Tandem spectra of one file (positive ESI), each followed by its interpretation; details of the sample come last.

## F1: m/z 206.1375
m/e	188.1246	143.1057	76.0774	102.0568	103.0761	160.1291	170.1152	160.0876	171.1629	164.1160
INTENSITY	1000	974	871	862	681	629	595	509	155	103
Precursor loses 2 H2O to 170.1152. tR 6.1 min.

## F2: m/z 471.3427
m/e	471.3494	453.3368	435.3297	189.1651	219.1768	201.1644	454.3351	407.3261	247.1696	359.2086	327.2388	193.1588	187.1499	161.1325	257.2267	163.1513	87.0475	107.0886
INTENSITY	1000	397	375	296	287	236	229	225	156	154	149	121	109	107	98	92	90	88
Precursor loses CH2O2 + H2O to 407.3261. Ion formula probably C30H47O4+. tR 6.1 min.

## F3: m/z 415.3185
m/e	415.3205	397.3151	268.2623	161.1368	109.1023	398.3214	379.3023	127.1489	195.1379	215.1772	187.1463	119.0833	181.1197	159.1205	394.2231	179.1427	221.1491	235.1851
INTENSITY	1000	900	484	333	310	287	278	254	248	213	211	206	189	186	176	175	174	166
The ion is C27H43O3+. This scan alone may not settle the call. Some main peaks are unassigned, so the spectrum may be mixed. tR 6.4 min.

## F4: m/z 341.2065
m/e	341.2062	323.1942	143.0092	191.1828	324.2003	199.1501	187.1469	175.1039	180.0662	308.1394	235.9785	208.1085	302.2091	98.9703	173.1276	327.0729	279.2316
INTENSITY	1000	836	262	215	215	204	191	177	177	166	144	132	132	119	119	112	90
Precursor loses H2O to 323.1942. The ion is C20H30NaO3+. This ion alone may not settle the call. tR 5.9 min.

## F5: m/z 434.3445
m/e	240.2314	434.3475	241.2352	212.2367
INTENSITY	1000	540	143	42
Fragment formulas: 240.2314 C15H30NO+, 212.2367 C14H30N+. C23H48NO6+; most likely C23H47NO6 as [M+H]+. No structure assigned. tR 6.0 min.
Possible structures for C23H47NO6 [M+H]+ (probability): CCCCCCCCCCCCN(C=O)CCOCCOCCOCCOCCO (in silico), p=23% | other, p=77%

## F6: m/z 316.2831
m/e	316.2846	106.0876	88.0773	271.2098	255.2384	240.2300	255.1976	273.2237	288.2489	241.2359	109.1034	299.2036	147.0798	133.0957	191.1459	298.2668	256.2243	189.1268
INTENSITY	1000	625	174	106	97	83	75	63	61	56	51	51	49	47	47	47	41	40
Fragments: 240.2300 C15H30NO+, 106.0876 C4H12NO2+, 88.0773 C4H10NO+. Ion formula probably C18H38NO3+. tR 6.0 min.

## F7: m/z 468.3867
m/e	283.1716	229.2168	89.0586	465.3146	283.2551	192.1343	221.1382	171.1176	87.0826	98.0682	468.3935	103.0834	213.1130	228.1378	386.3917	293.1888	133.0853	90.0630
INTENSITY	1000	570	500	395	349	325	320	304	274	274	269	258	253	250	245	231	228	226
The ion is C24H54NO7+. This scan alone may not settle the call. tR 6.6 min.

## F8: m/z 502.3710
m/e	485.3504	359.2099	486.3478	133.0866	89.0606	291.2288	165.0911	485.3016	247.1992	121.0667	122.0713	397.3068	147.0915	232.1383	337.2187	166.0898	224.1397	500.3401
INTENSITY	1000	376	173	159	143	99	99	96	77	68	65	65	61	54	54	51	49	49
C27H52NO7+; most likely C27H48O7 as [M+NH4]+. No structure assigned. This scan alone may not settle the call. tR 6.6 min.
Possible structures for C27H48O7 [M+NH4]+ (probability): CCCCCCC(C)(C)c1ccc(OCCOCCOCCOCCOCCOCCO)cc1, p=36% | other, p=64%

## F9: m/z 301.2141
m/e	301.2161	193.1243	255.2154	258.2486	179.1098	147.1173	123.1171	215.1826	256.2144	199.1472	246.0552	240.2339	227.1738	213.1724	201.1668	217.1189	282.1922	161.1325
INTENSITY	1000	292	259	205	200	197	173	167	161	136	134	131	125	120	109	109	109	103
Fragment formulas: 193.1243 C12H17O2+, 147.1173 C11H15+. Ion formula probably C20H29O2+. tR 5.9 min.

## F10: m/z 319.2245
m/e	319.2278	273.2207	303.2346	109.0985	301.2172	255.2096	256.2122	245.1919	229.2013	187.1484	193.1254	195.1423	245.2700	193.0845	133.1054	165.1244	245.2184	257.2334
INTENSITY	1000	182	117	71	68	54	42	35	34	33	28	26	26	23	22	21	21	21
Precursor loses CH2O2 to 273.2207, CH2O2 + H2O to 255.2096. C20H31O3+; most likely C20H30O3 as [M+H]+. No structure assigned. tR 5.9 min.

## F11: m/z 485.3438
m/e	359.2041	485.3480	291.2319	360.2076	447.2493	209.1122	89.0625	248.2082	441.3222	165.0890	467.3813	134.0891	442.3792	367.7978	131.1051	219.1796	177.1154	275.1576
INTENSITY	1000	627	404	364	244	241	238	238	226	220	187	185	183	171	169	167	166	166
Ion formula probably C27H49O7+. Some main peaks are unassigned, so the spectrum may be mixed. tR 6.6 min.

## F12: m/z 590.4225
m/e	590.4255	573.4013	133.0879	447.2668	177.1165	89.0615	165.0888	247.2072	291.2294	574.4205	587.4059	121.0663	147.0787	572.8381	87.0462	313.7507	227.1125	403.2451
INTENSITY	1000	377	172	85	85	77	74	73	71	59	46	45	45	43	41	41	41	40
Fragment formulas: 573.4013 C31H57O9+, 247.2072 C17H27O+. Ion formula probably C31H60NO9+. tR 6.6 min.

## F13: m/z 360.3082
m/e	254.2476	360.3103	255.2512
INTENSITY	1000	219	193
Ion formula probably C20H42NO4+. tR 6.1 min.

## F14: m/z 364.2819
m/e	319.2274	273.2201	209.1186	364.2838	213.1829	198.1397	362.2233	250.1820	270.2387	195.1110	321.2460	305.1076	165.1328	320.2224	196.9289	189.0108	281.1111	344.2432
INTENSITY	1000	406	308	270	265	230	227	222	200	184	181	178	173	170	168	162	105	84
Precursor loses C3H9NO2 to 273.2201. Ranked ion formulas (unconfirmed): C22H38NO3+ (score 0.31, explains 46%). tR 5.9 min.

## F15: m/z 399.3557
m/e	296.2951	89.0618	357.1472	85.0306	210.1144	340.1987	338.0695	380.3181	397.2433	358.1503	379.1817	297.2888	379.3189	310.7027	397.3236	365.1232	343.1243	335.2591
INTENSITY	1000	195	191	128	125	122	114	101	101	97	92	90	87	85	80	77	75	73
Ion formula probably C23H47N2O3+. tR 5.8 min.

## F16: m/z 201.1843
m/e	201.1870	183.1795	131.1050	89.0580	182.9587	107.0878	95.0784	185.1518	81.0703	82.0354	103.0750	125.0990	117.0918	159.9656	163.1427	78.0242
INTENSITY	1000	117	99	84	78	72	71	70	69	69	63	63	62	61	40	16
Main product ions: 185.1518 C11H21O2+, 131.1050 C7H15O2+. Ion formula probably C12H25O2+. tR 6.3 min.

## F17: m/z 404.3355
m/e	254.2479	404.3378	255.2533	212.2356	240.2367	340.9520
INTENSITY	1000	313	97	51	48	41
Fragment formulas: 254.2479 C16H32NO+, 212.2356 C14H30N+. C22H46NO5+; most likely C22H45NO5 as [M+H]+. No structure assigned. tR 6.1 min.
Possible structures for C22H45NO5 [M+H]+ (probability): CCCCCCCCCCCCN(CCOCCOCCOCCO)C(C)=O (in silico), p=16% | other, p=84%

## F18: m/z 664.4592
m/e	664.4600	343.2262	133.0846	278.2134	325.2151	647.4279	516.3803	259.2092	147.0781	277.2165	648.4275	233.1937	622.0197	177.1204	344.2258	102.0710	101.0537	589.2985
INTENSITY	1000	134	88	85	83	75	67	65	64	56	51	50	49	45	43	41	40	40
Precursor loses NH3 to 647.4279. tR 6.2 min.

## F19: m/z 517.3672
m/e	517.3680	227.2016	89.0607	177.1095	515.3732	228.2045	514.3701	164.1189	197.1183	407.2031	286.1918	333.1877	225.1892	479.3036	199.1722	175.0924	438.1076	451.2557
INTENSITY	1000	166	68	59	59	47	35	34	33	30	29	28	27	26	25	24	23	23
Small ions: 89.0607 C4H9O2+. tR 6.2 min.

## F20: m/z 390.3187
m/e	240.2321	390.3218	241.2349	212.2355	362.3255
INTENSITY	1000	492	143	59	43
Assigned ions: 362.3255 C20H44NO4+, 240.2321 C15H30NO+, 212.2355 C14H30N+. C21H44NO5+; most likely C21H43NO5 as [M+H]+. No structure assigned. tR 6.0 min.
Possible structures for C21H43NO5 [M+H]+ (probability): CCCCCCCCCCCCN(C=O)CCOCCOCCOCCO (in silico), p=23% | other, p=77%

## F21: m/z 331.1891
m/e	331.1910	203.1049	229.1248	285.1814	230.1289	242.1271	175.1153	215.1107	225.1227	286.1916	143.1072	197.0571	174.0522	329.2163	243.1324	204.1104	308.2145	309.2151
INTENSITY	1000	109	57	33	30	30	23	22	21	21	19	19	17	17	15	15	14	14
Precursor loses CH2O2 to 285.1814. C20H27O4+; most likely C20H26O4 as [M+H]+. No structure assigned. tR 6.1 min.

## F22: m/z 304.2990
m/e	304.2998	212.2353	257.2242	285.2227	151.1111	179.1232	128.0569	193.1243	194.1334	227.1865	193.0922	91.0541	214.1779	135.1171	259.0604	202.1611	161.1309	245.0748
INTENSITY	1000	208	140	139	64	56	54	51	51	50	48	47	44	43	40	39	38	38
[M]+ of C21H38N; a weak lead is Benzododecinium, CCCCCCCCCCCC[N+](C)(C)Cc1ccccc1 or something close to it. tR 5.8 min.

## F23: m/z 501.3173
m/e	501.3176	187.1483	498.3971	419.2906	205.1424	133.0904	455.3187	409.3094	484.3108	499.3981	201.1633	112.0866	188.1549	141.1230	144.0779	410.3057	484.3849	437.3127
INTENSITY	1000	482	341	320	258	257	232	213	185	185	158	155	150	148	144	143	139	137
Ion formula probably C30H45O6+. This scan alone may not settle the call. tR 5.9 min.

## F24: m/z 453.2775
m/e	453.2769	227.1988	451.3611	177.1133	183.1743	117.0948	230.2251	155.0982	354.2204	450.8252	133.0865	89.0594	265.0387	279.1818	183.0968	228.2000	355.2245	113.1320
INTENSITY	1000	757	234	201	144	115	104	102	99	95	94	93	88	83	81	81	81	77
Small ions: 113.1320 C8H17+, 89.0594 C4H9O2+. tR 6.3 min.

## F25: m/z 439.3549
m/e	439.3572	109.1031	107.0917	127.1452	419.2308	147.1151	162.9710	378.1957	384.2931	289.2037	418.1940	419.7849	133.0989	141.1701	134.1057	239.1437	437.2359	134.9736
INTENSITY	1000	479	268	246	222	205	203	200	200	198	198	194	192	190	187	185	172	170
Ion formula probably C30H47O2+. This scan alone may not settle the call. Some main peaks are unassigned, so the spectrum may be mixed. tR 6.3 min.

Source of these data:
Source: Homo sapiens
Acquired on: maXis
Study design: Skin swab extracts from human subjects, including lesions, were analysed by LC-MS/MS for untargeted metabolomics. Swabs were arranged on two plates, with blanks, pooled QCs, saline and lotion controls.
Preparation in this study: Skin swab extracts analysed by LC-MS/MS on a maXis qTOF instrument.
Run details: material: skin swab extract
Dataset: skin swabs
Repository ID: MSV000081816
